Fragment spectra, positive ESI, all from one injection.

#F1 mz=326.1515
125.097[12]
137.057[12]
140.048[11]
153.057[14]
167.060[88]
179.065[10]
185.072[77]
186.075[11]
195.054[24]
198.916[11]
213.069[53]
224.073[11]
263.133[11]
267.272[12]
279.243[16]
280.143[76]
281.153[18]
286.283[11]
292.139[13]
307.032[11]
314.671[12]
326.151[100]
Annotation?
Neutral losses: CH2O2 to 280.143. Ion C18H20N3O3+, likely [M+H]+ of C18H19N3O3; structure open. Confidence 0.83. RT 491 s.

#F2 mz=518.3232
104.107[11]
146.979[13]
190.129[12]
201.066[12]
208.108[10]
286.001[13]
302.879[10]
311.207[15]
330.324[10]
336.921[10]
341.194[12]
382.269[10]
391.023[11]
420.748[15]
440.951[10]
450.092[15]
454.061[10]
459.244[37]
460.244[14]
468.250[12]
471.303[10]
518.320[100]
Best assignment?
Neutral losses: C3H9N to 459.244. Tentatively the lipid LPC 16:0 (C24H50NO7P, [M+Na]+). RT 549 s.

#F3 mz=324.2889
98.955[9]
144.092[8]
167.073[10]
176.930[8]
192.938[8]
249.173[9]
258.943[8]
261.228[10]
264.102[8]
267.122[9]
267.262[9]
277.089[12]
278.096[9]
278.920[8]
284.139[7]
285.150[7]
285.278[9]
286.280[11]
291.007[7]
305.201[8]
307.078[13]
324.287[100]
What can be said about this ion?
Best ion formula, uncertain: C18H39NNaO2+. This ion alone may not settle the call. RT 485 s.

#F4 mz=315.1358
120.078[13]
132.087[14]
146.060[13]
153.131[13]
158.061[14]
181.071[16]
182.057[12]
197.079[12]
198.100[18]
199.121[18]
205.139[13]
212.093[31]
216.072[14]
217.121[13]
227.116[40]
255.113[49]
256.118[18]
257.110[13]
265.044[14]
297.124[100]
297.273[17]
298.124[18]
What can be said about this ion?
Neutral losses: H2O to 297.124, C2H4O2 to 255.113. Ion C17H19N2O4+, likely [M+H]+ of C17H18N2O4; structure open. Confidence 0.77. RT 336 s.

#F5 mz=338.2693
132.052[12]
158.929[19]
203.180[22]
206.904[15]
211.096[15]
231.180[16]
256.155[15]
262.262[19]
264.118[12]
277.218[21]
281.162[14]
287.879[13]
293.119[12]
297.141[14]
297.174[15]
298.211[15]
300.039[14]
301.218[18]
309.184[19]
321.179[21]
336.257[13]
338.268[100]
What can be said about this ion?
Best ion formula, uncertain: C20H36NO3+. This ion alone may not settle the call. RT 553 s.

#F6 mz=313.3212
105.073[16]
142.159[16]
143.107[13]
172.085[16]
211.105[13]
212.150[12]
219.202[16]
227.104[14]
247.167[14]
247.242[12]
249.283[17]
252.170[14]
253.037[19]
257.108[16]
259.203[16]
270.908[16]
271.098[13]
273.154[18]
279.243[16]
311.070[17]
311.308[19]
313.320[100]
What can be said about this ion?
By mass alone: 142.159 C9H20N+. RT 472 s.

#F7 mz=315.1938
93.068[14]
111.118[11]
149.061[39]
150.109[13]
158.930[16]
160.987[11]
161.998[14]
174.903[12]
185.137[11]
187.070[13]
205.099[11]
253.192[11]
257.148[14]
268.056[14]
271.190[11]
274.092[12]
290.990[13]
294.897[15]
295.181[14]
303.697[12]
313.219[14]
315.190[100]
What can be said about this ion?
By mass alone: 111.118 C8H15+. RT 509 s.

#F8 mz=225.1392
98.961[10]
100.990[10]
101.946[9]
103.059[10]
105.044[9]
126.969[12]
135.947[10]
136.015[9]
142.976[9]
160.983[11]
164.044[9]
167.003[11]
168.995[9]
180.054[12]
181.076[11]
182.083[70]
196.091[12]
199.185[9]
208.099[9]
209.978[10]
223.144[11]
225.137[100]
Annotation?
Best ion formula, uncertain: C15H17N2+. RT 281 s.

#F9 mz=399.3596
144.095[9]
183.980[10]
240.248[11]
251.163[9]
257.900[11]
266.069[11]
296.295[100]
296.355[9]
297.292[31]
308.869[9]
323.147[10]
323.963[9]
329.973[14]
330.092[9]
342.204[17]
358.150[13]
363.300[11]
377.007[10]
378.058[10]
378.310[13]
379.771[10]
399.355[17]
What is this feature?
Best ion formula, uncertain: C23H47N2O3+. Confidence 0.65. RT 540 s.
Ranked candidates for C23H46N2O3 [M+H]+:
pendecamaine, CCCCCCCCCCCCCCCC(=O)NCCC[N+](C)(C)CC(=O)[O-]: 50%
something else: 50%

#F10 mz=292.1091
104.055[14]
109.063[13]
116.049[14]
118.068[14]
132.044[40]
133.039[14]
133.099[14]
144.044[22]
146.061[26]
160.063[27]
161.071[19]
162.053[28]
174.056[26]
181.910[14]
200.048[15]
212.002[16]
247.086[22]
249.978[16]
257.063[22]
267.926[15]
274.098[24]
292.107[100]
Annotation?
Neutral losses: H2O to 274.098, CH3NO to 247.086. Best ion formula, uncertain: C17H14N3O2+. RT 304 s.

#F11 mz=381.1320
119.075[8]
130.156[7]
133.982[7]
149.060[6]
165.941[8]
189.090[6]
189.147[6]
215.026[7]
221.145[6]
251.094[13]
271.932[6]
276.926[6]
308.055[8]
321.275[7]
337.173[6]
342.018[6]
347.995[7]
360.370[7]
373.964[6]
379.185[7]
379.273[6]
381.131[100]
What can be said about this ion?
Best ion formula, uncertain: C20H22NaO6+. RT 505 s.

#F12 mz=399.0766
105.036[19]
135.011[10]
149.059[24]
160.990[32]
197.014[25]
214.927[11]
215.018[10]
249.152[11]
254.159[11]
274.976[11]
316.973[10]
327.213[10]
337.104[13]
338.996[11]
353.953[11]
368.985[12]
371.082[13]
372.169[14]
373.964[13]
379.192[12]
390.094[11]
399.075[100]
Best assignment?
Neutral losses: CO to 371.082. RT 503 s.

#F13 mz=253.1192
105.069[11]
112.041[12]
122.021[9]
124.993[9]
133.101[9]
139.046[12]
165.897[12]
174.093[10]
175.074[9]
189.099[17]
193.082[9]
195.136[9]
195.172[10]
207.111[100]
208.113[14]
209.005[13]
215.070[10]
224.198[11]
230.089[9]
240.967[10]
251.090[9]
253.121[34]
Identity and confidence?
Neutral losses: CH2O2 to 207.111. Ion C12H17N2O4+, likely [M+H]+ of C12H16N2O4; structure open. Confidence 0.77. RT 383 s.

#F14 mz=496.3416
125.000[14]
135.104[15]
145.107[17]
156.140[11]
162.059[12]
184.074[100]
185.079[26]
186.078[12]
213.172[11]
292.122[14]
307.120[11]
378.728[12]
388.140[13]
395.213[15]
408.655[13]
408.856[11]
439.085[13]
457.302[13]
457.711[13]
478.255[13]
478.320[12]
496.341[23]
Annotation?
Best ion formula, uncertain: C24H51NO7P+. Much of the strong signal is not assigned to this ion. RT 539 s.

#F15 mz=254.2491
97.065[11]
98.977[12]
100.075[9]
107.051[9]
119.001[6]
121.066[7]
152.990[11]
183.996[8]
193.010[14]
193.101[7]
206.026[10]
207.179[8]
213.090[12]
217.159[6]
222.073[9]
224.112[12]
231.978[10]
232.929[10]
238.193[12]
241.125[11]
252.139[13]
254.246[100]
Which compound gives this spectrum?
Best ion formula, uncertain: C16H32NO+. This ion alone may not settle the call. Much of the strong signal is not assigned to this ion. RT 435 s.

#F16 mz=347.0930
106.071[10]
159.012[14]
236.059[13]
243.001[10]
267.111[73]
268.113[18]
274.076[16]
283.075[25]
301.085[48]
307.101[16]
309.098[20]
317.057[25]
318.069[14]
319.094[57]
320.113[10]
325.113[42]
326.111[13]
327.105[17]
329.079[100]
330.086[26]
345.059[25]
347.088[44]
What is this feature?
Neutral losses: H2O to 329.079, CO to 319.094, CH2O2 to 301.085, CH2O2 + H2O to 283.075. Best ion formula, uncertain: C21H15O5+. RT 215 s.

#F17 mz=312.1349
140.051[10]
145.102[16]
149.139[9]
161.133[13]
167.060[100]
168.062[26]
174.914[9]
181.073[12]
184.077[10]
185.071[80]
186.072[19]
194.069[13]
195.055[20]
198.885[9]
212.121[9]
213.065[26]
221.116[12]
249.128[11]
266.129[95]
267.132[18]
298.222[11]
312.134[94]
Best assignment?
Neutral losses: CH2O2 to 266.129. [M+H]+ of C17H17N3O3; best candidate, uncertain: CC(C)C(NC(=O)c1cc2c(cn1)[nH]c1ccccc12)C(=O)O. Confidence 0.54. RT 454 s.
Ranked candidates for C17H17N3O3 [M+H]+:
CC(C)C(NC(=O)c1cc2c(cn1)[nH]c1ccccc12)C(=O)O: 54%
CC(C)C(NC(=O)c1nccc2c1[nH]c1ccccc12)C(=O)O (in silico): 5%
something else: 41%

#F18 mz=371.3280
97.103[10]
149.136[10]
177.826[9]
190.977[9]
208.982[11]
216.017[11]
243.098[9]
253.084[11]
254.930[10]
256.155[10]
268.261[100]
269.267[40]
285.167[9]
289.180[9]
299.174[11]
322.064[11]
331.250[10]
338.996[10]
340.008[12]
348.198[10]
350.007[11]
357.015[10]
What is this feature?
Best ion formula, uncertain: C21H43N2O3+. This scan alone may not settle the call. Much of the strong signal is not assigned to this ion. RT 482 s.

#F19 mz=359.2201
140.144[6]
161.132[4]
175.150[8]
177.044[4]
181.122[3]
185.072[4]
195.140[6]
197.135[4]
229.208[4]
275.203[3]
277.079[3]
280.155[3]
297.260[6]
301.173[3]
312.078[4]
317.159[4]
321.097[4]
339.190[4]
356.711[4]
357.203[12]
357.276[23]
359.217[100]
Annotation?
Best ion formula, uncertain: C20H32NaO4+. This scan alone may not settle the call. RT 492 s.

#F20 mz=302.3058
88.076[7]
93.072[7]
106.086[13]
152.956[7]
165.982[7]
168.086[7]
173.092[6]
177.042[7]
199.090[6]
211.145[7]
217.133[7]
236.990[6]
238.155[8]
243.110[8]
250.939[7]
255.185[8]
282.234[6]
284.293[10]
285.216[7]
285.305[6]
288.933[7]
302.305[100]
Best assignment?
Neutral losses: H2O to 284.293. Best ion formula, uncertain: C18H40NO2+. RT 491 s.

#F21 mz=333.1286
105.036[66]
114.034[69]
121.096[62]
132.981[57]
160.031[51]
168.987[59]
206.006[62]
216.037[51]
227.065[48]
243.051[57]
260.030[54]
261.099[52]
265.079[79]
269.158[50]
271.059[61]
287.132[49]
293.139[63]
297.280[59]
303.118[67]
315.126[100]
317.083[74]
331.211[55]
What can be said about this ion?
Neutral losses: CH2O to 303.118. RT 240 s.

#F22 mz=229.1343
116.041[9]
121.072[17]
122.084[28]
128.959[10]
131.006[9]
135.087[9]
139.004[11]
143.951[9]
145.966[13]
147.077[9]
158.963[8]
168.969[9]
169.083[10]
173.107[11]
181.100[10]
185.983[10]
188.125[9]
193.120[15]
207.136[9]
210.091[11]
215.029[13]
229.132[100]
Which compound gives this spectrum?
Best ion formula, uncertain: C14H17N2O+. The call may need more than this one scan. RT 297 s.

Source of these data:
Organism: Streptococcus infantis
Mass spectrometer: maXis
Preparation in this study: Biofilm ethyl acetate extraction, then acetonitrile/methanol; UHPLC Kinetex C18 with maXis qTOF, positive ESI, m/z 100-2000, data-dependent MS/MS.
Material: biofilm extract
Study: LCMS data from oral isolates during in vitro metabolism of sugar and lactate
Keywords: oral bacteria
